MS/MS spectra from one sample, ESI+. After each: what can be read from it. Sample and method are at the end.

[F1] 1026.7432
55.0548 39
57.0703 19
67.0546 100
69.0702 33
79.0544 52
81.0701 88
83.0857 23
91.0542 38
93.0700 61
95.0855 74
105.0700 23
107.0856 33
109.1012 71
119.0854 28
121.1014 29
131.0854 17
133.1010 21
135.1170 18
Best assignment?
Low-mass fragments fit 109.1012 C8H13+, 95.0855 C7H11+, 93.0700 C7H9+, 91.0542 C7H7+, 81.0701 C6H9+, 79.0544 C6H7+, 67.0546 C5H7+, 55.0548 C4H7+. Commonly read as 91.0542 (benzyl or tropylium), though other structures fit. Retention time: 6.3 min.

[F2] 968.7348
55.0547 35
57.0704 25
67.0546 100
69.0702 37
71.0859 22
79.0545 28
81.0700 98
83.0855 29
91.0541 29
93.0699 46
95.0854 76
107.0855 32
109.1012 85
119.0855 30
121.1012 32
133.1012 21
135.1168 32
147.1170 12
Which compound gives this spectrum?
Low-mass fragments fit 109.1012 C8H13+, 107.0855 C8H11+, 95.0854 C7H11+, 93.0699 C7H9+, 81.0700 C6H9+, 69.0702 C5H9+, 67.0546 C5H7+, 55.0547 C4H7+. Retention time: 6.6 min.

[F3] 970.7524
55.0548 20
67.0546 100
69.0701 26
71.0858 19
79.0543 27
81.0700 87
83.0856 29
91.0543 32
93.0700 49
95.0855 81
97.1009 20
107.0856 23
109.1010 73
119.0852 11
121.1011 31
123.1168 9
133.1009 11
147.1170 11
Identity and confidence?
Low-mass fragments fit 121.1011 C9H13+, 109.1010 C8H13+, 95.0855 C7H11+, 93.0700 C7H9+, 91.0543 C7H7+, 83.0856 C6H11+, 81.0700 C6H9+, 67.0546 C5H7+. Commonly read as 91.0543 (benzyl or tropylium), though other structures fit. Retention time: 6.8 min.

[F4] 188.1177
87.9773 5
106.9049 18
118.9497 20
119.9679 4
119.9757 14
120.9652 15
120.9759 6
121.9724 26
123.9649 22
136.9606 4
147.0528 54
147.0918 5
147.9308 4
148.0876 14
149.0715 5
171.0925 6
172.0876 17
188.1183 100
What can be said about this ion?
Tentative composition C11H14N3+. Another ion of the same compound would help confirm this. Some main peaks are unassigned, so the spectrum may be mixed. Retention time: 7.5 min.

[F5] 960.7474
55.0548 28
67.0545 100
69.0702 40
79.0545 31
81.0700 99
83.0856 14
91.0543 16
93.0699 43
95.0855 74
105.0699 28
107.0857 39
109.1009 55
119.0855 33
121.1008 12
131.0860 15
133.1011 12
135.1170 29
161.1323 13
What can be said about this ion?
Low-mass fragments fit 119.0855 C9H11+, 109.1009 C8H13+, 107.0857 C8H11+, 95.0855 C7H11+, 93.0699 C7H9+, 81.0700 C6H9+, 69.0702 C5H9+, 67.0545 C5H7+. Retention time: 7.5 min.

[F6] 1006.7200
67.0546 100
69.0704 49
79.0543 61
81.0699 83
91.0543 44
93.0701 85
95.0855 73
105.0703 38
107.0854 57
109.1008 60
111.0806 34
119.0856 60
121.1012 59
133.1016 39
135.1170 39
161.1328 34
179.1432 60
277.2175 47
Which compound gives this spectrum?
Low-mass fragments fit 121.1012 C9H13+, 119.0856 C9H11+, 109.1008 C8H13+, 95.0855 C7H11+, 93.0701 C7H9+, 81.0699 C6H9+, 79.0543 C6H7+, 67.0546 C5H7+. Retention time: 6.2 min.

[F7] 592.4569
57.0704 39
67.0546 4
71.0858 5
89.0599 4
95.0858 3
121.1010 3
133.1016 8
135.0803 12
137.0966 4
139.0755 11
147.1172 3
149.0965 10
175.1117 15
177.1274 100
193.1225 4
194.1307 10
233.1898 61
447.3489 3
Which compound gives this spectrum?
Tentative composition C35H62NO6+. Retention time: 6.3 min.

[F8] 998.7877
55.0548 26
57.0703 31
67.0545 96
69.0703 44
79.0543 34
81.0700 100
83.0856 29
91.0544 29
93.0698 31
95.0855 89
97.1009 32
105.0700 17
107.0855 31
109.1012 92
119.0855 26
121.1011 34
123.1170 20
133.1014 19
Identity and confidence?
Low-mass fragments fit 121.1011 C9H13+, 109.1012 C8H13+, 97.1009 C7H13+, 95.0855 C7H11+, 81.0700 C6H9+, 79.0543 C6H7+, 69.0703 C5H9+, 67.0545 C5H7+. Retention time: 7.1 min.

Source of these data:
Source given for the study: environmental samples
Instrument: Q Exactive
Preparation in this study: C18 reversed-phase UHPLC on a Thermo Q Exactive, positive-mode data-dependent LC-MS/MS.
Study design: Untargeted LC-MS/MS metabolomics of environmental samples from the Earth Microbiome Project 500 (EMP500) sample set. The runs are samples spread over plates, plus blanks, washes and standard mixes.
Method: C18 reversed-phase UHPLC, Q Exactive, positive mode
Project: EMP 500 Metabolomics
Accession: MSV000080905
